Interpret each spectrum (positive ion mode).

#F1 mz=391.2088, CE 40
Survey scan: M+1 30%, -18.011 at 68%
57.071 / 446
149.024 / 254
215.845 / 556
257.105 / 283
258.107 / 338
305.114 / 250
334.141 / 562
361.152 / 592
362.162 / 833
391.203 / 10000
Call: Fragments with one fitting formula: 57.071 C4H9+. No formula scored well. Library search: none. RT 6.8 min.

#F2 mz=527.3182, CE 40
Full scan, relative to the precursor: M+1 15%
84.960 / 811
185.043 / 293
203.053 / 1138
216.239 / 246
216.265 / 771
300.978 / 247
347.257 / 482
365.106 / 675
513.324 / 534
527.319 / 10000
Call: Ion formula C26H48NaO9+; adduct and structure open. This scan alone may not settle the call. RT 6.8 min.

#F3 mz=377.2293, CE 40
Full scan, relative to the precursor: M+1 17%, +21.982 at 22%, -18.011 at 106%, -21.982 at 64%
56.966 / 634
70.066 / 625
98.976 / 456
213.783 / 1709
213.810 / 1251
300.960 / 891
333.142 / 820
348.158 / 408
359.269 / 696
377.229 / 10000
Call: Fragments with one fitting formula: 70.066 C4H8N+. Often a marker: 70.066 (proline immonium); isomers are possible. No formula scored well. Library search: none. RT 6.8 min.

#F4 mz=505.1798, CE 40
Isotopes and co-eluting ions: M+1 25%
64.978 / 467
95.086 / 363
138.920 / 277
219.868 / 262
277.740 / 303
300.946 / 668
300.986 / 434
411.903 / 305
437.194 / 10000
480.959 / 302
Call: Ranked ion formulas (unconfirmed): C22H30N2NaO10+ (score 0.08, explains 47%). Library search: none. RT 6.8 min.

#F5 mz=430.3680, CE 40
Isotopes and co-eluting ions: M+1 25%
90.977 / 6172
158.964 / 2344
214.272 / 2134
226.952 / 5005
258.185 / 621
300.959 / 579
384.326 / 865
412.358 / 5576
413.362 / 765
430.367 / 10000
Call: Precursor loses H2O to 412.358, C2H6O to 384.326. No formula scored well. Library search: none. RT 6.8 min.

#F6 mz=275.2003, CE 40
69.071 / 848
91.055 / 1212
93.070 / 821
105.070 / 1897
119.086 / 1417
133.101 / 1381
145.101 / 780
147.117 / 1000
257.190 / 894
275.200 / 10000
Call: Precursor loses H2O to 257.190. Fragments with one fitting formula: 147.117 C11H15+, 145.101 C11H13+, 133.101 C10H13+, 119.086 C9H11+, 105.070 C8H9+, 93.070 C7H9+, 91.055 C7H7+, 69.071 C5H9+. Often a marker: 91.055 (benzyl or tropylium); isomers are possible. No formula scored well. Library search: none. The spectrum may be mixed. RT 6.8 min.

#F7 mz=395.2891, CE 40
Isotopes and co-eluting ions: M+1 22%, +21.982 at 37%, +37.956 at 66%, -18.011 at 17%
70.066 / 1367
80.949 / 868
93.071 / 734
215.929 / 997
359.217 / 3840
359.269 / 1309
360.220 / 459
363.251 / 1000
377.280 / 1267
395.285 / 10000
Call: Precursor loses H2O to 377.280, 2 H2O to 359.269. Fragments with one fitting formula: 93.071 C7H9+, 70.066 C4H8N+. Often a marker: 70.066 (proline immonium); isomers are possible. No formula scored well. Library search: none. RT 6.9 min.

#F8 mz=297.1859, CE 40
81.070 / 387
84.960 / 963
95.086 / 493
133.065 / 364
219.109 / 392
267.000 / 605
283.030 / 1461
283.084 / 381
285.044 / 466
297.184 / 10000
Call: Likely magnesium adduct ion: MgC14H29N2OS+. This scan alone may not settle the call. (p = 0.91). RT 6.9 min.

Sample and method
Source: Triticum aestivum
Instrument: Thermo Q Exactive HF-X Orbitrap
Material: grain
Method: positive polarity, C18
Strain: Zhoumai 22
Extract: 80% methanol
This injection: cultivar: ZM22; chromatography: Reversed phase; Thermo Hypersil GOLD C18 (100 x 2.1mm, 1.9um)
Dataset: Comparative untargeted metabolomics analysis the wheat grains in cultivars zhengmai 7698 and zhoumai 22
